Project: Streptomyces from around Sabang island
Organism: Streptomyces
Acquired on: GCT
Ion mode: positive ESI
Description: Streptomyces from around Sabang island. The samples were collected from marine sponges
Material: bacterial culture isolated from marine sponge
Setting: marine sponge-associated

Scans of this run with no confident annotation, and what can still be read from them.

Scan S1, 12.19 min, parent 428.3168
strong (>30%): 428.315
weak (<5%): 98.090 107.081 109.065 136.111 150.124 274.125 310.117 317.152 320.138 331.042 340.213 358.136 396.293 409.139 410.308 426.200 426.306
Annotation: Best ion formula, uncertain: C27H42NO3+. This scan alone may not settle the call.

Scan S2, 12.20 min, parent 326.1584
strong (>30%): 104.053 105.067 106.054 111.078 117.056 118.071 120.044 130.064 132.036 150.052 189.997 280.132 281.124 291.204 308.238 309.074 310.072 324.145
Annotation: Formula: undetermined. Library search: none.

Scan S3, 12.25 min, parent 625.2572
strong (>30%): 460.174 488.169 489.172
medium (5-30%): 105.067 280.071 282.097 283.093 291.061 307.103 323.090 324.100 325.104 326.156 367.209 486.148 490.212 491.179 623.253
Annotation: Peaks explained: 488.169 C28H26NO7+, 326.156 C23H20NO+, 283.093 C12H15N2O6+, 282.097 C13H16NO6+. Best ion formula, uncertain: C36H37N2O8+.
Structure candidates for C36H36N2O8 [M+H]+, most likely first: COc1cc(C=C(Oc2ccc(C=CC(=O)NCCc3ccc(O)cc3)cc2OC)C(=O)NCCc2ccc(O)cc2)ccc1O: 9% | Grossamide or its isomer, COc1cc(C2Oc3c(OC)cc(C=CC(=O)NCCc4ccc(O)cc4)cc3C2C(=O)NCCc2ccc(O)cc2)ccc1O: 5% | COc1cc(C=C(C(=O)NCCc2ccc(O)cc2)C(=Cc2ccc(O)c(OC)c2)C(=O)NCCc2ccc(O)cc2)ccc1O: 5% | something else: 81%

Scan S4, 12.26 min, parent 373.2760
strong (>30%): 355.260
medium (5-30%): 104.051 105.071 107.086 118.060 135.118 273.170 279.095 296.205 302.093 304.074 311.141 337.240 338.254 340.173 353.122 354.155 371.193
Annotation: Main product ions: 135.118 C10H15+, 107.086 C8H11+, 105.071 C8H9+. Best ion formula, uncertain: C24H37O3+. Much of the strong signal is not assigned to this ion.

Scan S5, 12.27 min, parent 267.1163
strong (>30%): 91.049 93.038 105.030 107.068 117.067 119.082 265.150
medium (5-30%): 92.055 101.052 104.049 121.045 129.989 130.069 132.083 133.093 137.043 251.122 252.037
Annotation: Formula: undetermined. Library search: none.

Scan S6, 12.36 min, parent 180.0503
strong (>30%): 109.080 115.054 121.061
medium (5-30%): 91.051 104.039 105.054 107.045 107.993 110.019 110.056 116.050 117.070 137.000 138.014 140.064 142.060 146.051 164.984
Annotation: Small ions: 116.050 C8H6N+, 105.054 C4H9O3+. Formula: undetermined. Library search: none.

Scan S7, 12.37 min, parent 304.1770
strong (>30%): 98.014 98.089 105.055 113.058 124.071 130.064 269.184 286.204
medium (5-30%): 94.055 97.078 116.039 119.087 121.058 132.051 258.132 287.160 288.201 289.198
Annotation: Best ion formula, uncertain: C14H26NO6+. This spectrum alone may not be enough to confirm it. Much of the strong signal is not assigned to this ion.

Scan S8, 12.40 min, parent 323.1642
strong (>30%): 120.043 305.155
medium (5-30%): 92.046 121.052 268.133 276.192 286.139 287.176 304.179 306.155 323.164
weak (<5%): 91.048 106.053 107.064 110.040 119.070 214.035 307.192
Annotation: Formula candidates: C13H27N2O5S+ 0.11. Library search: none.

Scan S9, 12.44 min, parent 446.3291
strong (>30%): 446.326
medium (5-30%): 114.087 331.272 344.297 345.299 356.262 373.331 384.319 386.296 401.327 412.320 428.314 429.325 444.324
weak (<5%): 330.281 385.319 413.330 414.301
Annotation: Precursor loses CH4O to 414.301. Main product ions: 356.262 C23H34NO2+, 344.297 C23H38NO+. Ion formula C27H44NO4+; adduct and structure open.

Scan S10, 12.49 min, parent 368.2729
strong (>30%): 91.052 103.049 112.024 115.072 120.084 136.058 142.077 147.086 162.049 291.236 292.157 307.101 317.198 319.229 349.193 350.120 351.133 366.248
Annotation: Small ions: 103.049 C3H7N2O2+. Formula: undetermined. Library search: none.

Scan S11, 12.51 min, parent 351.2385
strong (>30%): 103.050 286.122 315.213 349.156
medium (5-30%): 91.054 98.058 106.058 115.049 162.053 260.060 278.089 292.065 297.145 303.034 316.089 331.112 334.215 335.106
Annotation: Small ions: 103.050 C3H7N2O2+, 91.054 C7H7+. Often a marker: 91.054 (benzyl or tropylium); isomers are possible. Formula: undetermined. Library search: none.

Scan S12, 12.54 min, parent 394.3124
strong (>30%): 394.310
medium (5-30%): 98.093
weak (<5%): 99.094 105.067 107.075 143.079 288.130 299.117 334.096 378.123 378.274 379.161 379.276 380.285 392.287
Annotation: Best ion formula, uncertain: C27H40NO+. This spectrum alone may not be enough to confirm it.

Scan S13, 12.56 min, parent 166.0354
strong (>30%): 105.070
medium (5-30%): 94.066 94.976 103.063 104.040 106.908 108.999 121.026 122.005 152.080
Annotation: Formula: undetermined. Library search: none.

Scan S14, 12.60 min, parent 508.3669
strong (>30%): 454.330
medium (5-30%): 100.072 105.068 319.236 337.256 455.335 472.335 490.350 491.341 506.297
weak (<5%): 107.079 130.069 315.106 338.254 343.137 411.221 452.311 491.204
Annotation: Fragments: 491.341 C29H47O6+, 338.254 C16H36NO6+. Best ion formula, uncertain: C29H50NO6+.

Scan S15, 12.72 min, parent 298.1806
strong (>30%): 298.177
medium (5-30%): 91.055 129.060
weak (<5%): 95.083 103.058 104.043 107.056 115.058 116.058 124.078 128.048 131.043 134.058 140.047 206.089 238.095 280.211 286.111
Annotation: Small ions: 91.055 C7H7+. Often a marker: 91.055 (benzyl or tropylium); isomers are possible. Formula: undetermined. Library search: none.

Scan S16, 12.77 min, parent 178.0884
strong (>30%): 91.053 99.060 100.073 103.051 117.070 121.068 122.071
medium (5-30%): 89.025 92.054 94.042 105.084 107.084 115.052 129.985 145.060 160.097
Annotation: Formula: undetermined. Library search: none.

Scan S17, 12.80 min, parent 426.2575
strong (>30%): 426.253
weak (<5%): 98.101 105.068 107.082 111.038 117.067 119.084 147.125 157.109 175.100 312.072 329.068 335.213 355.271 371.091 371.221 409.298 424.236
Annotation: Small ions: 147.125 C5H15N4O+. Formula: undetermined. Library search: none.

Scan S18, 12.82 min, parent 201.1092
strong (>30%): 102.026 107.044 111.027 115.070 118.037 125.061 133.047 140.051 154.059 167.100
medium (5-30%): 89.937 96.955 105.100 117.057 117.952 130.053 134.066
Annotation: Precursor loses C5H8 to 133.047. Formula: undetermined. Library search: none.

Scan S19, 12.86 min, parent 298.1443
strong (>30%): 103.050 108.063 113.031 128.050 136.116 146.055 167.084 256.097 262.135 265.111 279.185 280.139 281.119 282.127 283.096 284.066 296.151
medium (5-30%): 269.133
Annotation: Precursor loses NH3 to 281.119, C3H6 to 256.097. Small ions: 128.050 C9H6N+. Formula: undetermined. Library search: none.

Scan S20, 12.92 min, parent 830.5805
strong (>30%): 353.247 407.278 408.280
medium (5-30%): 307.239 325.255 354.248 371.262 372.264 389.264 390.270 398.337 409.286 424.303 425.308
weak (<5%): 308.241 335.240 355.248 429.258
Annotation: [2M+NH4]+ of C24H38O5; best candidate, uncertain: 3-alpha-7-beta-12-keto, CC(CCC(=O)O)C1CCC2C3C(O)CC4CC(O)CCC4(C)C3CC(=O)C12C. Another ion of the same compound would help confirm this.

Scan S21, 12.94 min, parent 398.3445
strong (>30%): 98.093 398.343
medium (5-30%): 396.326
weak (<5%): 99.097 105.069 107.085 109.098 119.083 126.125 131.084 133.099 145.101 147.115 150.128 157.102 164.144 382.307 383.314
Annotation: Ion formula C27H44NO+; adduct and structure open.

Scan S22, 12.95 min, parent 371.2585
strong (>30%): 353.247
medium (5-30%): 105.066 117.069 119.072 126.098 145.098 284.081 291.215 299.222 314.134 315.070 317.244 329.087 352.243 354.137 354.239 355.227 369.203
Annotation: Precursor loses H2O to 353.247. Small ions: 105.066 C3H9N2O2+. Formula candidates: C19H35N2O5+ 0.12. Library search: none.

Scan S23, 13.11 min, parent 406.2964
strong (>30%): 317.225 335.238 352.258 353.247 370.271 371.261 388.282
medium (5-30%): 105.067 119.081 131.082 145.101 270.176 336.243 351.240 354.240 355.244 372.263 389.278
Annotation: Main product ions: 371.261 C24H35O3+, 353.247 C24H33O2+, 335.238 C24H31O+, 317.225 C24H29+, 145.101 C11H13+. Best ion formula, uncertain: C24H40NO4+.

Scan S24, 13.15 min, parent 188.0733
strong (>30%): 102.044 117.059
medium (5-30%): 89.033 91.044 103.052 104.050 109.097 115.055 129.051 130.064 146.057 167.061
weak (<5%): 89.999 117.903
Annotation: Small ions: 115.055 C9H7+, 104.050 C7H6N+. Formula: undetermined. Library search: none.

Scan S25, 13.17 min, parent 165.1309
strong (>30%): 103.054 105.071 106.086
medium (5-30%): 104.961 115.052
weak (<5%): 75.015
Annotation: Formula: undetermined. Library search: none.
